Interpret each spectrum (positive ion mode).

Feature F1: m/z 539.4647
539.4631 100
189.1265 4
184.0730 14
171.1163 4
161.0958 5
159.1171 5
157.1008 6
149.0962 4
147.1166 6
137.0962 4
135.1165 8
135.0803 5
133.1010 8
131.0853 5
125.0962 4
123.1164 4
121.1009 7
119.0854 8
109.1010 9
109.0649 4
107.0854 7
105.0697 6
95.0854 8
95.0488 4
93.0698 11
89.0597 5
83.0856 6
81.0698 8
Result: Small ions: 171.1163 C13H15+, 159.1171 C12H15+, 157.1008 C12H13+, 149.0962 C10H13O+, 147.1166 C11H15+, 137.0962 C9H13O+, 135.1165 C10H15+, 135.0803 C9H11O+, 133.1010 C10H13+, 131.0853 C10H11+, 125.0962 C8H13O+, 123.1164 C9H15+, 121.1009 C9H13+, 119.0854 C9H11+, 109.1010 C8H13+, 109.0649 C7H9O+, 107.0854 C8H11+, 105.0697 C8H9+, 95.0854 C7H11+, 95.0488 C6H7O+, 93.0698 C7H9+, 89.0597 C4H9O2+, 83.0856 C6H11+, 81.0698 C6H9+. Commonly read as 89.0597 (polyethylene glycol unit), though other structures fit. No confident formula. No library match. Observed at 10.8 min.

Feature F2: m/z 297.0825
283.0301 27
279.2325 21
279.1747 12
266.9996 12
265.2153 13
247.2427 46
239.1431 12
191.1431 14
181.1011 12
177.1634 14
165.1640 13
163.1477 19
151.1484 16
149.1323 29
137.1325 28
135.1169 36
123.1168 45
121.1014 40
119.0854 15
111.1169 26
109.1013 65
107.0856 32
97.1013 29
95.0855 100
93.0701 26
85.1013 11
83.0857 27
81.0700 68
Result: Small ions: 119.0854 C9H11+, 95.0855 C7H11+, 93.0701 C7H9+, 85.1013 C6H13+, 83.0857 C6H11+, 81.0700 C6H9+. No confident formula. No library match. Observed at 10.9 min.

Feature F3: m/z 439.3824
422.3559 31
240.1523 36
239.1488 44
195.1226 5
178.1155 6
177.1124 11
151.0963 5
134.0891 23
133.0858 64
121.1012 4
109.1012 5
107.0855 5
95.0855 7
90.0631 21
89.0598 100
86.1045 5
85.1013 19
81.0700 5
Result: Mass differences fit NH3 to 422.3559. Small ions: 133.0858 C6H13O3+, 107.0855 C8H11+, 95.0855 C7H11+, 89.0598 C4H9O2+, 85.1013 C6H13+, 81.0700 C6H9+. Commonly read as 133.0858 (polyethylene glycol unit), 89.0598 (polyethylene glycol unit), though other structures fit. No confident formula. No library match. Observed at 11.0 min.

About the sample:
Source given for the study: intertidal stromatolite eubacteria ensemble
Acquired on: Q Exactive
Material: pool water (dissolved organic matter)
Site: S1
Setting: stromatolite barrage pool
Method: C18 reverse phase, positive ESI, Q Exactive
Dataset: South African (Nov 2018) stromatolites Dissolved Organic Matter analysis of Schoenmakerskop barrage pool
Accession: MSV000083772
